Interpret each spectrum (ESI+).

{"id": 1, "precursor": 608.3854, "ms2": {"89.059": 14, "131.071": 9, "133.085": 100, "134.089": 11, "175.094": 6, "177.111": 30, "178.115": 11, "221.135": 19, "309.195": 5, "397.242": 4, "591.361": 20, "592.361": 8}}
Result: [M+NH4]+ of C26H54O14, probably HO-PEG13-OH, OCCOCCOCCOCCOCCOCCOCCOCCOCCOCCOCCOCCOCCO. Class: Organooxygen compounds. A better scan would help confirm this. Confidence 0.79. Eluted at 3.4 min.
Chance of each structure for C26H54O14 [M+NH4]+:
  HO-PEG13-OH, OCCOCCOCCOCCOCCOCCOCCOCCOCCOCCOCCOCCOCCO (0.79)
  something else (0.21)
Peaks:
  89.059 = C4H9O2+
  131.071 = C6H11O3+
  133.085 = C6H13O3+
  177.111 = C8H17O4+

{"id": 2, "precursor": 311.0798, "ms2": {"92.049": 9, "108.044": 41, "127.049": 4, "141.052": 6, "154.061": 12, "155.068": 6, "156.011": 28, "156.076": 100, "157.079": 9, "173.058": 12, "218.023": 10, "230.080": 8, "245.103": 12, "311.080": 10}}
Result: [M+H]+ of C12H14N4O4S, probably Sulfadimethoxine, COc1cc(NS(=O)(=O)c2ccc(N)cc2)nc(OC)n1. Confidence 0.79. Eluted at 3.8 min.
Chance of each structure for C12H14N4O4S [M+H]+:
  Sulfadimethoxine, COc1cc(NS(=O)(=O)c2ccc(N)cc2)nc(OC)n1 (0.79)
  sulphamoprine, COc1cc(OC)nc(NS(=O)(=O)c2ccc(N)cc2)n1 (0.09)
  Sulfadoxine, COc1ncnc(NS(=O)(=O)c2ccc(N)cc2)c1OC (0.05)
  something else (0.07)
Peaks:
  92.049 = C6H6N+
  108.044 = C6H6NO+
  127.049 = C5H7N2O2+
  154.061 = C6H8N3O2+
  156.011 = C6H6NO2S+
  156.076 = C6H10N3O2+
  173.058 = C9H7N3O+•
  218.023 = C6H8N3O4S+ (C6H7N lost)
  245.103 = C12H13N4O2+ (H2O2S lost)
  311.080 = C12H15N4O4S+ (precursor)

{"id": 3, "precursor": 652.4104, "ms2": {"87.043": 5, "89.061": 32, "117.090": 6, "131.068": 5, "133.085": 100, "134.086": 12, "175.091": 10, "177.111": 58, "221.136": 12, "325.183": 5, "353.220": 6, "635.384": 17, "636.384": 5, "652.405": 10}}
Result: [M+NH4]+ of C28H58O15, probably HO-PEG14-OH, OCCOCCOCCOCCOCCOCCOCCOCCOCCOCCOCCOCCOCCOCCO. A better scan would help confirm this. Confidence 0.79. Eluted at 3.5 min.
Chance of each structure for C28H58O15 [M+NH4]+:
  HO-PEG14-OH, OCCOCCOCCOCCOCCOCCOCCOCCOCCOCCOCCOCCOCCOCCO (0.79)
  something else (0.21)
Peaks:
  87.043 = C4H7O2+
  117.090 = C6H13O2+
  133.085 = C6H13O3+
  177.111 = C8H17O4+
  325.183 = C14H29O8+
  635.384 = C28H59O15+ (NH3 lost)
  652.405 = C28H62NO15+ (precursor)

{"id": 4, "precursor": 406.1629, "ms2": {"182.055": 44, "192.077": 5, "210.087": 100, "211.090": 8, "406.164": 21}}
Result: Tentative composition C19H25ClN5O3+. Confidence 0.57. Eluted at 3.1 min.
Peaks:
  182.055 = C7H8N3O3+
  192.077 = C9H10N3O2+
  210.087 = C9H12N3O3+
  406.164 = C19H25ClN5O3+ (precursor)

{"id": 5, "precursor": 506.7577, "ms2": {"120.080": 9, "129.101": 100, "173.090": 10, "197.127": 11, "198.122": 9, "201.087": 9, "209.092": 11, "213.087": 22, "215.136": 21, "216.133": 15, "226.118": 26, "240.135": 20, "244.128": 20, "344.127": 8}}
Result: By mass alone: 120.080 C8H10N+. Formula: undetermined. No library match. Eluted at 3.4 min.

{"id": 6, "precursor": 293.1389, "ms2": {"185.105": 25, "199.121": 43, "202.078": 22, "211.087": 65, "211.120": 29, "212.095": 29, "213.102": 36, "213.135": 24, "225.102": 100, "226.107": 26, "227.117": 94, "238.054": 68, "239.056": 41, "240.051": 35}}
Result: Likely calcium adduct ion: CaC10H25N2O5+. Confidence 0.70. Eluted at 3.9 min.

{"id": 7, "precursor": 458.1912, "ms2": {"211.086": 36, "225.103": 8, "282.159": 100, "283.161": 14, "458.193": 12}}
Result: Ion C23H28N3O7+, likely [M+H]+ of C23H27N3O7; structure open. Confidence 0.73. Eluted at 1.3 min.
Chance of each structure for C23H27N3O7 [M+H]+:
  CN1CCN2c3ncc(OC4OC(C(=O)O)C(O)C(O)C4O)cc3Cc3ccccc3C2C1 (0.46)
  something else (0.54)
Peaks:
  211.086 = C13H11N2O+
  282.159 = C17H20N3O+
  458.193 = C23H28N3O7+ (precursor)

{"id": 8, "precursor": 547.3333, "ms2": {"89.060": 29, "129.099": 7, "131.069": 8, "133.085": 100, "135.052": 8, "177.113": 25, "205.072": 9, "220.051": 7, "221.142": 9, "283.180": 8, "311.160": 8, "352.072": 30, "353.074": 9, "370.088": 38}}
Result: [M+H]+ of C24H50O13; best candidate, uncertain: dodecaethylene glycol, OCCOCCOCCOCCOCCOCCOCCOCCOCCOCCOCCOCCO. Class: Organooxygen compounds. Confidence 0.70. Eluted at 3.3 min.
Chance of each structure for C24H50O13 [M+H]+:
  dodecaethylene glycol, OCCOCCOCCOCCOCCOCCOCCOCCOCCOCCOCCOCCO (0.70)
  something else (0.30)
Peaks:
  89.060 = C4H9O2+
  131.069 = C6H11O3+
  133.085 = C6H13O3+

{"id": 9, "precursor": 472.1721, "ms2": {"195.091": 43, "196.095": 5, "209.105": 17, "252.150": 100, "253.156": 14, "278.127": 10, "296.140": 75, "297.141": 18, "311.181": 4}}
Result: [M+H]+ of C23H25N3O8; a weak lead is O=C(O)C1OC(OC(=O)N2CCN3c4ncccc4Cc4ccccc4C3C2)C(O)C(O)C1O or something close to it. Confidence 0.61. Eluted at 2.9 min.
Chance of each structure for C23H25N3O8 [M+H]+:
  O=C(O)C1OC(OC(=O)N2CCN3c4ncccc4Cc4ccccc4C3C2)C(O)C(O)C1O (0.61)
  something else (0.39)
Peaks:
  195.091 = C13H11N2+
  278.127 = C17H16N3O+
  296.140 = C19H20O3+•

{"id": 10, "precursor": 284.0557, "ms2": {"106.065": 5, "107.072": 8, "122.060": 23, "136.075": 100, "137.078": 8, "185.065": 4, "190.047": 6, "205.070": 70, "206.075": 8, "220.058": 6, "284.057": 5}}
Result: [M+H]+ of C10H12F3NO3S; best candidate, uncertain: Cc1c(OCC(F)(F)F)ccnc1CS(C)(=O)=O. Class: Pyridines and derivatives. Confidence 0.55. Eluted at 2.9 min.
Chance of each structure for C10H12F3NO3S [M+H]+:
  Cc1c(OCC(F)(F)F)ccnc1CS(C)(=O)=O (0.55)
  Cc1c(OCC(F)(F)F)ccnc1CS(=O)CO (0.08)
  something else (0.37)
Peaks:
  106.065 = C7H8N+
  122.060 = C7H8NO+
  136.075 = C8H10NO+
  190.047 = C8H7F3NO+ (C2H6O2S lost)
  205.070 = C9H10F3NO+•
  220.058 = C9H9F3NO2+ (CH4OS lost)
  284.057 = C10H13F3NO3S+ (precursor)

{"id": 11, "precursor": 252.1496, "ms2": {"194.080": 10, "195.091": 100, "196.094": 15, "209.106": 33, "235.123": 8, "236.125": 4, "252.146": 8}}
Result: [M+H]+ of C16H17N3; best candidate, uncertain: N-demethylmirtazapine, c1ccc2c(c1)Cc1cccnc1N1CCNCC21. Confidence 0.66. Eluted at 2.7 min.
Chance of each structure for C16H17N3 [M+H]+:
  N-demethylmirtazapine, c1ccc2c(c1)Cc1cccnc1N1CCNCC21 (0.66)
  Cc1cc2c3ccccc3nc-2c2n1C(C)NCC2 (0.09)
  something else (0.25)
Peaks:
  195.091 = C13H11N2+ (C3H7N lost)
  209.106 = C14H13N2+ (C2H5N lost)
  235.123 = C16H15N2+ (NH3 lost)
  252.146 = C16H18N3+ (precursor)

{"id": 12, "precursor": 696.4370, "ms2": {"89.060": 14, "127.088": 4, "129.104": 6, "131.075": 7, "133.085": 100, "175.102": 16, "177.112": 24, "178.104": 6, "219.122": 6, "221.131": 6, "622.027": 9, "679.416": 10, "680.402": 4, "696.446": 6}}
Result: [M+NH4]+ of C30H62O16; best candidate, uncertain: HO-PEG15-OH, OCCOCCOCCOCCOCCOCCOCCOCCOCCOCCOCCOCCOCCOCCOCCO. Confidence 0.56. Eluted at 3.5 min.
Chance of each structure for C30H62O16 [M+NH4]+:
  HO-PEG15-OH, OCCOCCOCCOCCOCCOCCOCCOCCOCCOCCOCCOCCOCCOCCOCCO (0.56)
  something else (0.44)
Peaks:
  89.060 = C4H9O2+
  133.085 = C6H13O3+
  177.112 = C8H17O4+
  219.122 = C10H19O5+
  221.131 = C17H17+
  680.402 = C29H62NO16+ (CH4 lost)

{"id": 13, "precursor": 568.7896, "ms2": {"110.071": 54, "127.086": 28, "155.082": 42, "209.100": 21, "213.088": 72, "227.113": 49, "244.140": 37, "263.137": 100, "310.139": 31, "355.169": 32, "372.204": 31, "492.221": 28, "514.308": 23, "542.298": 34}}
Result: By mass alone: 127.086 C6H11N2O+, 110.071 C5H8N3+. Commonly read as 110.071 (histidine immonium), though other structures fit. Formula: undetermined. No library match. Eluted at 3.6 min.

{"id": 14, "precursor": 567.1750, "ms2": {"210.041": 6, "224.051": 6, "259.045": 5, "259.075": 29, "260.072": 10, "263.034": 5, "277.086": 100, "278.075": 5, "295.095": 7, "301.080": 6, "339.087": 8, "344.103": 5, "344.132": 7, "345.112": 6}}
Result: Ranked ion formulas (unconfirmed): C32H27N2O8+ (score 0.19, explains 93%). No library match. Eluted at 1.6 min.

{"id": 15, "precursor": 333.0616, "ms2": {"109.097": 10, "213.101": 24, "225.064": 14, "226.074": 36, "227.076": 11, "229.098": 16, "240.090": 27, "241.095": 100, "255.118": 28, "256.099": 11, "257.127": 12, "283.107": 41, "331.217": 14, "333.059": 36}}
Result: Composition C12H14N4NaO4S+; not identified further. This ion alone may not settle the call. Eluted at 3.8 min.

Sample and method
Organism or sample type: Homo sapiens
Mass spectrometer: maXis
This injection: material: plasma
Project: S aureus infection biomarkers
